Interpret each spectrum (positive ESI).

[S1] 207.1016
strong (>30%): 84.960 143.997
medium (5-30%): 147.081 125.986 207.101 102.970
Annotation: Probably not a sample metabolite as such: calcium adduct ion, CaC6H19N2O3+. It comes off at 3.0 min.

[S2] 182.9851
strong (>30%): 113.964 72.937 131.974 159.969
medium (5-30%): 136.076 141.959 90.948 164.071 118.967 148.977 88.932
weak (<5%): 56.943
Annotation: Reads as inorganic or metal-containing ion. It comes off at 3.1 min.

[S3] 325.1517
strong (>30%): 202.084 [C10H13NNaO2+ loss of C7H9NO]
medium (5-30%): 146.058 [C7H9NNaO+ loss of C10H13NO2] 176.888
weak (<5%): 213.873 90.055 [C3H8NO2+] 95.086 [C7H11+] 116.072 88.084
Annotation: Likely formula C17H22N2O3 ([M+Na]+, ion C17H22N2NaO3+). It comes off at 3.2 min.

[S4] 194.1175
strong (>30%): 194.118 [precursor] 135.044 [C8H7O2+ loss of C3H9N]
medium (5-30%): 58.066 [C3H8N+ loss of C8H8O2] 111.968 71.952
weak (<5%): 130.989 129.979 112.978 166.123 [C10H16NO+ loss of CO] 107.049 [C7H7O+ loss of C4H9NO]
Annotation: Likely formula C11H16NO2 ([M]+, ion C11H16NO2+). It comes off at 3.2 min.
Structure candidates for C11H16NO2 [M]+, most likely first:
0.48 (4-carboxyphenyl)methyl-trimethylazanium, C[N+](C)(C)Cc1ccc(C(=O)O)cc1
0.03 (3-carboxyphenyl)methyl-trimethylazanium, C[N+](C)(C)Cc1cccc(C(=O)O)c1
0.49 other

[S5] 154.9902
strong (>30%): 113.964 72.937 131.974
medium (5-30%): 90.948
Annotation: Reads as inorganic or metal-containing ion. It comes off at 3.3 min.

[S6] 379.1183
strong (>30%): 379.119 [precursor] 215.180 [C16H23+ loss of CHNaO6S] 91.054 [C7H7+]
medium (5-30%): 216.183 58.066 89.060 [C4H9O2+] 286.236
weak (<5%): 299.127 163.075 [C10H11O2+] 145.102 [C11H13+] 261.183 133.101 [C10H13+] 159.118 [C12H15+] 259.972
Annotation: Likely formula C17H24O6S ([M+Na]+, ion C17H24NaO6S+). This ion alone may not settle the call. It comes off at 3.3 min.

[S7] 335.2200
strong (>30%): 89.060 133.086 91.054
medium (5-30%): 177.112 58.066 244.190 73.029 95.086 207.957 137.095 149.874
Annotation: By mass alone: 133.086 C6H13O3+, 95.086 C7H11+, 91.054 C7H7+, 89.060 C4H9O2+, 73.029 C3H5O2+, 58.066 C3H8N+. Often a marker: 133.086 (polyethylene glycol unit), 91.054 (benzyl or tropylium), 89.060 (polyethylene glycol unit); isomers are possible. It comes off at 3.1 min.

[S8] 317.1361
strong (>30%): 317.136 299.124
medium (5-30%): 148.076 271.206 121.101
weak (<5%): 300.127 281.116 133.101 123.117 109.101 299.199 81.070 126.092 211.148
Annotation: Tentative composition C16H22NaO5+. It comes off at 3.3 min.

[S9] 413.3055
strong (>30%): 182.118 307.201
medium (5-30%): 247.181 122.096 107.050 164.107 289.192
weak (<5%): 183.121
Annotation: Tentative composition C27H41O3+. A better scan would help confirm this. Some main peaks are unassigned, so the spectrum may be mixed. It comes off at 3.3 min.

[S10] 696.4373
strong (>30%): 89.060 [C4H9O2+ (piece *CCOCCO)] 133.086 [C6H13O3+ (piece *CCOCCOCCO)]
medium (5-30%): 177.112 [C8H17O4+ (piece *CCOCCOCCOCCO)] 87.044 [C4H7O2+] 131.070 [C6H11O3+] 634.266 590.399 611.793 147.001
weak (<5%): 205.868 94.897
Annotation: [M+NH4]+ of C30H62O16, probably HO-PEG15-OH, OCCOCCOCCOCCOCCOCCOCCOCCOCCOCCOCCOCCOCCOCCOCCO. It comes off at 3.2 min.
Structure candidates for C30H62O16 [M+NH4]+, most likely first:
0.88 HO-PEG15-OH, OCCOCCOCCOCCOCCOCCOCCOCCOCCOCCOCCOCCOCCOCCOCCO
0.12 other

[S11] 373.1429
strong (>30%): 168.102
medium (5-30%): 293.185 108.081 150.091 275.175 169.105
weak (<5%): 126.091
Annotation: Formula candidates: C16H25N2O6S+ (93% of fragment height). Top candidate: [M+H]+ of C16H24N2O6S. Assuming C16H25N2O6S+: main product ions: 293.185 C16H25N2O3+, 275.175 C16H23N2O2+, 168.102 C9H14NO2+, 150.091 C9H12NO+, 126.091 C7H12NO+, 108.081 C7H10N+. Mass differences fit SO3 to 293.185. It comes off at 3.2 min.

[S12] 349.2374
strong (>30%): 349.238 [precursor]
medium (5-30%): 295.205 [C21H27O+ loss of 3 H2O] 331.190 283.205 [C20H27O+ loss of CH6O3] 145.101 [C11H13+] 267.210 [C20H27+ loss of CH6O4] 107.085 [C8H11+] 159.117 [C12H15+ loss of C9H18O4] 105.070 [C8H9+] 81.070 [C6H9+] 253.195 [C19H25+ loss of C2H8O4] 171.117 [C13H15+ loss of C8H18O4] 313.216 [C21H29O2+ loss of 2 H2O] 95.086 [C7H11+]
Annotation: [M+H]+ of C21H32O4; probably Alfadolone, CC12CC(=O)C3C(CCC4CC(O)CCC43C)C1CCC2C(=O)CO or a near isomer. It comes off at 3.2 min.
Structure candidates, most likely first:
0.46 Alfadolone, CC12CC(=O)C3C(CCC4CC(O)CCC43C)C1CCC2C(=O)CO as [M+H]+
0.10 CC12CCCCC1CCC1C2C2CC3(C(O)O2)C(C(=O)CO)CCC13 as [M+H]+
0.08 CC12CCC(O)CC1CCC1C2C(O)CC2(C)C1CCC2(O)C(=O)CO as [M+H-H2O]+
0.08 CC(=O)C1(O)CCC2C3CCC4CC(O)CCC4(C)C3C(=O)CC21C as [M+H]+
0.28 other

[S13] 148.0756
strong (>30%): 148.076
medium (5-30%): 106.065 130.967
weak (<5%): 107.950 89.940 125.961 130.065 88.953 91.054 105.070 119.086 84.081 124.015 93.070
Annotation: The ion is C9H10NO+. It comes off at 3.0 min.

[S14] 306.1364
strong (>30%): 180.102 [C10H14NO2+ loss of C3H10O3S] 306.137 [precursor]
medium (5-30%): 201.094 [C10H17O2S+ loss of C3H7NO3] 288.126 [C13H22NO4S+ loss of H2O] 166.087 [C9H12NO2+ loss of C4H12O3S] 95.086 [C7H11+] 181.105 146.027 [C5H8NO2S+ loss of C8H16O3] 228.106 [C11H18NO2S+ loss of C2H6O3] 138.091 [C8H12NO+ loss of C5H12O4S] 242.121 [C12H20NO2S+ loss of CH2O2 + H2O] 245.166 289.155 172.043 [C7H10NO2S+ loss of C6H14O3]
Annotation: Likely formula C13H23NO5S ([M+H]+, ion C13H24NO5S+). A better scan would help confirm this. It comes off at 3.2 min.

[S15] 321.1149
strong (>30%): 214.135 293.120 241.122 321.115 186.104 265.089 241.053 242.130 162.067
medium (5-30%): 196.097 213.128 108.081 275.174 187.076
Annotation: Formula candidates: C17H21O4S+ (76% of fragment height). Mass differences fit CO to 293.120. By mass alone: 108.081 C7H10N+. It comes off at 3.3 min.

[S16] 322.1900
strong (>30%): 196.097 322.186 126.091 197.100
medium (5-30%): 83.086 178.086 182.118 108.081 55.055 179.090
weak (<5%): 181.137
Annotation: By mass alone: 126.091 C7H12NO+, 108.081 C7H10N+, 83.086 C6H11+, 55.055 C4H7+. It comes off at 3.1 min.

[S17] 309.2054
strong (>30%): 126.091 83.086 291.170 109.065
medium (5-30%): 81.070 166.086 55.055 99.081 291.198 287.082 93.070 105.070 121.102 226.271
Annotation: The ion is C18H29O4+. A better scan would help confirm this. Some main peaks are unassigned, so the spectrum may be mixed. It comes off at 3.1 min.

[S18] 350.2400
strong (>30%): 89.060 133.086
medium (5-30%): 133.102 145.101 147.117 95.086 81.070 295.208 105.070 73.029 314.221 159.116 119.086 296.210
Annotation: Tentative composition C21H33O4+. What was isolated is the M+1 isotope of that ion. It comes off at 3.1 min.

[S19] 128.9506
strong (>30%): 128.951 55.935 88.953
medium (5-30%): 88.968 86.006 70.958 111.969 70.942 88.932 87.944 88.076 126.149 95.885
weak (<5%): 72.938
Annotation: Reads as inorganic or metal-containing ion. It comes off at 3.3 min.

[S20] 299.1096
strong (>30%): 299.110 [precursor] 213.073 [C8H14NaO5+ loss of C4H6O2]
medium (5-30%): 195.063 [C8H12NaO4+ loss of C4H8O3]
weak (<5%): 127.037 [C4H8NaO3+ loss of C8H12O4] 199.124 52.897
Annotation: [M+Na]+ of C12H20O7, probably 3R-[3R-(3R-Hydroxybutyryloxy)-butyryloxy)buteric acid, CC(O)CC(=O)OC(C)CC(=O)OC(C)CC(=O)O. It comes off at 3.1 min.
Structure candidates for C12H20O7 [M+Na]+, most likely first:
0.71 3R-[3R-(3R-Hydroxybutyryloxy)-butyryloxy)buteric acid, CC(O)CC(=O)OC(C)CC(=O)OC(C)CC(=O)O
0.29 other

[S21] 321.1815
strong (>30%): 196.097 [C10H14NO3+ loss of C7H11NO] 321.181 [precursor] 126.091 [C7H12NO+ loss of C10H13NO3]
medium (5-30%): 83.086 [C6H11+] 178.086 [C10H12NO2+ loss of C7H13NO2] 55.055 [C4H7+] 303.170 [C17H23N2O3+ loss of H2O] 197.100
weak (<5%): 150.091 [C9H12NO+ loss of C8H13NO3]
Annotation: Tentative composition C17H25N2O4+. It comes off at 3.1 min.

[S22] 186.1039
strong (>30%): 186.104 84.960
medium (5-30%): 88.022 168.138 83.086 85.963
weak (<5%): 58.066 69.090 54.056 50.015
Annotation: By mass alone: 83.086 C6H11+, 58.066 C3H8N+. It comes off at 3.1 min.

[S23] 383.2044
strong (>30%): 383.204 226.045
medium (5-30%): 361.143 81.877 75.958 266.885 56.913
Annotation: Tentative composition C18H32NaO7+. A better scan would help confirm this. It comes off at 3.3 min.

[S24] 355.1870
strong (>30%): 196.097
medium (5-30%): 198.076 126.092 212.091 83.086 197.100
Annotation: Formula candidates: C17H27N2O6+ (90% of fragment height). By mass alone: 126.092 C7H12NO+, 83.086 C6H11+. It comes off at 3.1 min.

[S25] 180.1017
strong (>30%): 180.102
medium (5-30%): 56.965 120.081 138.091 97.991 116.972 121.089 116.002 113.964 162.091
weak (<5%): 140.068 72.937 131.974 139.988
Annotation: The ion is C10H14NO2+. It comes off at 3.2 min.

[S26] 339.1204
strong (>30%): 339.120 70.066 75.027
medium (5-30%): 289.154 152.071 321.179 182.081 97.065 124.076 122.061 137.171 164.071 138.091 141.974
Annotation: By mass alone: 152.071 C8H10NO2+, 124.076 C7H10NO+, 122.061 C7H8NO+, 97.065 C6H9O+, 70.066 C4H8N+. Often a marker: 70.066 (proline immonium); isomers are possible. It comes off at 3.3 min.

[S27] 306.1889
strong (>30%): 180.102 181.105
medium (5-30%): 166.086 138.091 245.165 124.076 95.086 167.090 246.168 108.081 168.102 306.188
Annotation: Tentative composition C17H25N2O3+. What was isolated is the M+1 isotope of that ion. It comes off at 3.2 min.

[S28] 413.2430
strong (>30%): 182.118 [C10H16NO2+] 307.201 [C17H27N2O3+ loss of C7H6O]
medium (5-30%): 247.181 [C15H23N2O+ loss of C9H10O3] 107.049 [C7H7O+] 122.096 [C8H12N+] 164.107 [C10H14NO+] 185.129 [C9H17N2O2+] 183.121
weak (<5%): 308.205
Annotation: Tentative composition C24H33N2O4+. It comes off at 3.1 min.

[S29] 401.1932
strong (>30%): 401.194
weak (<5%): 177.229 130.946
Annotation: Tentative composition C21H30NaO6+. A better scan would help confirm this. It comes off at 3.2 min.

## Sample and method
Sample origin: Rattus norvegicus
MS platform: Q Exactive
Preparation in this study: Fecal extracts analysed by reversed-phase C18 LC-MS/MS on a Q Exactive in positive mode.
Treatment: prebiotic diet
Material: feces
Setting: chronic disruption of rhythms
Study: ONR Primary - Rat - fecal
MassIVE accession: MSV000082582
